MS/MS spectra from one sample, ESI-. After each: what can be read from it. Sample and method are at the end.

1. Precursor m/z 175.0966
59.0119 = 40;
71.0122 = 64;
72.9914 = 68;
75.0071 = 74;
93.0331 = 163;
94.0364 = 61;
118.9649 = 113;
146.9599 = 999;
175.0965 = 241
Low-mass fragments fit 75.0071 C2H3O3-, 72.9914 C2HO3-, 71.0122 C3H3O2-. The spectrum may be mixed. tR 6.6 min. Collision energy 30.

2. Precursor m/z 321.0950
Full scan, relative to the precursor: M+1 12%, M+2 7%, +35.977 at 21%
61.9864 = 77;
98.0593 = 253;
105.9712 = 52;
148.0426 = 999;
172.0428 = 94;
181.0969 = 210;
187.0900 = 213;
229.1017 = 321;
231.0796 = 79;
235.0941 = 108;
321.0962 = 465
Likely CSCCC(NC(=O)C(CCSC)NC(C)=O)C(=O)O or a close isomer (C12H22N2O4S2, [M-H]-). Likely class: Carboxylic acids and derivatives. (p = 0.74). tR 6.6 min. Collision energy 30.
Peak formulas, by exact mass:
- 235.0941: C9H19N2OS2-
- 231.0796: C9H15N2O3S-
- 229.1017: C10H17N2O2S-
- 187.0900: C8H15N2OS-
- 181.0969: C9H13N2O2-
- 172.0428: C7H10NO2S-
- 148.0426: C5H10NO2S-
- 98.0593: C5H8NO-
Possible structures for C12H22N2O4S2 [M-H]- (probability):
- CSCCC(NC(=O)C(CCSC)NC(C)=O)C(=O)O: 74%
- not listed: 26%

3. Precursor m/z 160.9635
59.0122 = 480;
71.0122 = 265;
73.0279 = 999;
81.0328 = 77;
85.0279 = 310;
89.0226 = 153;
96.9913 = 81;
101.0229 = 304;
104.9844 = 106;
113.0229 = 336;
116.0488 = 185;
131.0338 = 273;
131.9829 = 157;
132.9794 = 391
Unassigned. The spectrum may be mixed. tR 6.7 min. Collision energy 30.

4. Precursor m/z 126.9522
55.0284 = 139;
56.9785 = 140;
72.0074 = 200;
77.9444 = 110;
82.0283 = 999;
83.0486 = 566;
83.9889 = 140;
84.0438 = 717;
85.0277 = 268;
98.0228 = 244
Not annotated. The spectrum may be mixed. tR 6.8 min. Collision energy 30.

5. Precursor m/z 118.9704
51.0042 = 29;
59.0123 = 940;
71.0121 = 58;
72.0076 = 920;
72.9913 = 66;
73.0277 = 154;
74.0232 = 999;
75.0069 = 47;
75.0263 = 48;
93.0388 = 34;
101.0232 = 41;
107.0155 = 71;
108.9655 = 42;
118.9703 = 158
Unknown. The spectrum may be mixed. tR 6.8 min. Collision energy 30.

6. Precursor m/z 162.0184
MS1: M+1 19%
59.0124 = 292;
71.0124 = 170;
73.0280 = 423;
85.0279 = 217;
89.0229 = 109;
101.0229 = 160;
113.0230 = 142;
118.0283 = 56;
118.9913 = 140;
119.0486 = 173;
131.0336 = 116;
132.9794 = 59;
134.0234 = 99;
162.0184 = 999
Precursor loses CO to 134.0234, CO2 to 118.0283. tR 6.8 min. Collision energy 30.

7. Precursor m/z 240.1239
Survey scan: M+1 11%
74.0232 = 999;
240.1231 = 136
Low-mass fragments fit 74.0232 C2H4NO2-. Tentative formulas, best first: C12H18NO4- 0.80. If right, neutral C12H19NO4, [M-H]-. tR 6.9 min. Collision energy 30.

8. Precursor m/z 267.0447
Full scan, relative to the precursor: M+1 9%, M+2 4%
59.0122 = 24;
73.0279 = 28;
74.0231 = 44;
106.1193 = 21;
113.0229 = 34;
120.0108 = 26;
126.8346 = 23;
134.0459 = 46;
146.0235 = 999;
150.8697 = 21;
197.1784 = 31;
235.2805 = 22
Tentative formulas, best first: C11H11N2O4S- 0.25. tR 7.0 min. Collision energy 30.

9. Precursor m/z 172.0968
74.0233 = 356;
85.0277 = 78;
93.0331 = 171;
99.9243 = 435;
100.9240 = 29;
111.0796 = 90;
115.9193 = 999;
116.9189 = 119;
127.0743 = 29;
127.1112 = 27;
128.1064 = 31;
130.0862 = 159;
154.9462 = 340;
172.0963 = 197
Likely formula C8H15NO3 ([M-H]-, ion C8H14NO3-). Much of the strong signal is not assigned to this ion. The spectrum may be mixed. tR 7.0 min. Collision energy 30.

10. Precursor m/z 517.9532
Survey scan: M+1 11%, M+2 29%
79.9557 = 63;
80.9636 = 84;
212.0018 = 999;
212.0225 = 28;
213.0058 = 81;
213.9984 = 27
Tentative formulas, best first: C13H12NO17S2- 0.09. tR 7.0 min. Collision energy 30.

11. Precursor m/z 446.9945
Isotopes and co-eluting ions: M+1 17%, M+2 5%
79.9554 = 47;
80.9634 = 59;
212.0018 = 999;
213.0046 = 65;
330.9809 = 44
Tentative formulas, best first: C18H11N2O8S2- 0.10. tR 7.0 min. Collision energy 30.

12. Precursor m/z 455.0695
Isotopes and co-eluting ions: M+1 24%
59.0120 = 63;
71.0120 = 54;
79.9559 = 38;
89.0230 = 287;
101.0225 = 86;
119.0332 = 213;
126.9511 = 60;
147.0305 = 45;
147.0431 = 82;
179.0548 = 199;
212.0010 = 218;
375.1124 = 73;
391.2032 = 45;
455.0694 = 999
Precursor loses SO3 to 375.1124. Low-mass fragments fit 89.0230 C3H5O3-, 71.0120 C3H3O2-, 59.0120 C2H3O2-. tR 7.0 min. Collision energy 30.

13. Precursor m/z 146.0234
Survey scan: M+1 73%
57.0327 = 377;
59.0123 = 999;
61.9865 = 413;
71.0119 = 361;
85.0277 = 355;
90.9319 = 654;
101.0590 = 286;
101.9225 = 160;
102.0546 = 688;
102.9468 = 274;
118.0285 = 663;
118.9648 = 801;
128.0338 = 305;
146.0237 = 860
Precursor loses CO to 118.0285. tR 7.1 min. Collision energy 30.

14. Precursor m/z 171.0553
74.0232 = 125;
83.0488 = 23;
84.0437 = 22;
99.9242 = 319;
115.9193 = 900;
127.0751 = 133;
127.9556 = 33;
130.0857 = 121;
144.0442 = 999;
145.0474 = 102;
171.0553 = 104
Precursor loses HCN to 144.0442. The spectrum may be mixed. tR 7.3 min. Collision energy 30.

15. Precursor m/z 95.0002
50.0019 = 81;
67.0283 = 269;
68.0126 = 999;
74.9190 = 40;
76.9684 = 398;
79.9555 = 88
No annotation. tR 7.5 min. Collision energy 30.

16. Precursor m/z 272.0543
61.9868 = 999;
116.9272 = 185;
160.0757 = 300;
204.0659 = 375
Tentative formulas, best first: C14H10NO5- 0.88. The spectrum may be mixed. tR 7.5 min. Collision energy 30.

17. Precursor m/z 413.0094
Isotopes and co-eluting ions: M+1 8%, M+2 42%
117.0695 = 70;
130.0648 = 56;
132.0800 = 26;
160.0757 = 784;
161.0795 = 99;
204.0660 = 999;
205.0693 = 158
Tentative formulas, best first: C15H13N2O8S2- 0.42. tR 7.5 min. Collision energy 30.

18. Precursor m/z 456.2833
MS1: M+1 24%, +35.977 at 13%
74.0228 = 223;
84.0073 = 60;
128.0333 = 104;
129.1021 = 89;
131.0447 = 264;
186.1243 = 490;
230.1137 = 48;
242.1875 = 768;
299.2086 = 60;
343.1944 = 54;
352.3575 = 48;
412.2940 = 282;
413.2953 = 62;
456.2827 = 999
Precursor loses CO2 to 412.2940. Low-mass fragments fit 84.0073 C3H2NO2-, 74.0228 C2H4NO2-. Tentative formulas, best first: C26H38N3O4- 0.22. tR 7.5 min. Collision energy 30.

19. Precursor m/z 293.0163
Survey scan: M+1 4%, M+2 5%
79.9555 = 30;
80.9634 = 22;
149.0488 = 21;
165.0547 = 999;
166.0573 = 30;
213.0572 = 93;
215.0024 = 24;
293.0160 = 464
Tentative formulas, best first: C10H13O6S2- 0.13. tR 7.6 min. Collision energy 30.

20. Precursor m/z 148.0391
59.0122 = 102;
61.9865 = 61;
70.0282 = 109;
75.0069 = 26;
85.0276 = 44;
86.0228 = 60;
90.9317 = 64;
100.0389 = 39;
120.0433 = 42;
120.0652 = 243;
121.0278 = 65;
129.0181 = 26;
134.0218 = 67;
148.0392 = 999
Low-mass fragments fit 70.0282 C3H4NO-. The spectrum may be mixed. tR 7.7 min. Collision energy 30.

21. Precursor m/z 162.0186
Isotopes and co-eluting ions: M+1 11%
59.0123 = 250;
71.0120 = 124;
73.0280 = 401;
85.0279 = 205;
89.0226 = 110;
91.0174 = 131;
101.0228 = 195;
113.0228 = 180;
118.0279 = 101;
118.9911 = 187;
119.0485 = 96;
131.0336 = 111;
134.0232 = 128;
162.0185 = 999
Precursor loses CO to 134.0232, CO2 to 118.0279. tR 7.8 min. Collision energy 30.

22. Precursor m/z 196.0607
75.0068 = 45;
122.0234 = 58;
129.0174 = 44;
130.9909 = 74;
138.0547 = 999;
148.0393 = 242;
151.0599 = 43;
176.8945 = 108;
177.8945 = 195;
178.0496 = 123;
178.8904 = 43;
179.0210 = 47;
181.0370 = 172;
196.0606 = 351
Best ion formula, uncertain: C9H10NO4-. (p = 0.75) The spectrum may be mixed. tR 7.8 min. Collision energy 30.
Peak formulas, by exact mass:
- 196.0606: C9H10NO4- precursor
- 178.0496: C9H8NO3-
- 148.0393: C8H6NO2-
- 138.0547: C7H8NO2-
- 129.0174: C5H5O4-
- 122.0234: C6H4NO2-
- 75.0068: C2H3O3-

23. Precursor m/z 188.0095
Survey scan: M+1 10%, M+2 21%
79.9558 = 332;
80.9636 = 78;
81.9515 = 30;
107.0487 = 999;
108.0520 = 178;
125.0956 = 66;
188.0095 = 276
Composition C7H7O4S-; not identified further. Likely class: Organic sulfuric acids and derivatives. The selected precursor is its M+1 isotope peak. (p = 0.98). tR 7.8 min. Collision energy 30.

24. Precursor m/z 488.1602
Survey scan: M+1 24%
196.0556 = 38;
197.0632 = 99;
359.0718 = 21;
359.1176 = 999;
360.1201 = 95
Precursor loses C5H7NO3 to 359.1176. tR 8.0 min. Collision energy 30.

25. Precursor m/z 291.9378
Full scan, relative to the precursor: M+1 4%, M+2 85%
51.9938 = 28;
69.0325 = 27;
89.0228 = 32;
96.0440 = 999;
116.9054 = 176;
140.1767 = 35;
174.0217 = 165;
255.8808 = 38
Tentative formulas, best first: C9H8BrClNO3- 0.32. tR 8.1 min. Collision energy 30.

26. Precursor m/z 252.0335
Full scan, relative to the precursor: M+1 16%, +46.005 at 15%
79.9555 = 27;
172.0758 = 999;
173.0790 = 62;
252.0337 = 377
Precursor loses SO3 to 172.0758. Tentative formulas, best first: C11H10NO4S- 0.34. tR 8.1 min. Collision energy 30.

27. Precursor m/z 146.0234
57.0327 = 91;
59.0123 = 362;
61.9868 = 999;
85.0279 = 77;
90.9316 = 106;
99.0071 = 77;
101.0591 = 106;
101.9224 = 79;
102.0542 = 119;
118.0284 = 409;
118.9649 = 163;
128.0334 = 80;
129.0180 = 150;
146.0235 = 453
Precursor loses CO to 118.0284. tR 8.5 min. Collision energy 30.

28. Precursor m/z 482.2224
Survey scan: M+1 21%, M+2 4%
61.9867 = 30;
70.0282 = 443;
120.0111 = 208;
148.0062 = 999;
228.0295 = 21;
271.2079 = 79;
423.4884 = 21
Low-mass fragments fit 70.0282 C3H4NO-. Tentative formulas, best first: C24H36NO7S- 0.13. tR 9.0 min. Collision energy 30.

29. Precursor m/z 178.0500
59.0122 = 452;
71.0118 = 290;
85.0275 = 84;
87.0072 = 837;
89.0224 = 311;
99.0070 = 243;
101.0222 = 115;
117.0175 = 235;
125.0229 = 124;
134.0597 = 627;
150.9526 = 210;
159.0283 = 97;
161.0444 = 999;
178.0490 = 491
Precursor loses CO2 to 134.0597. Low-mass fragments fit 71.0118 C3H3O2-, 59.0122 C2H3O2-. tR 9.1 min. Collision energy 30.

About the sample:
Source: Mus musculus
Mass spectrometer: Thermo Q Exactive Orbitrap
Run details: material: kidney; method: negative mode; strain: C57BL/6; time: day 21 after surgery; treatment: unilateral ischemia-reperfusion (UIR); surgery: UIR
Title: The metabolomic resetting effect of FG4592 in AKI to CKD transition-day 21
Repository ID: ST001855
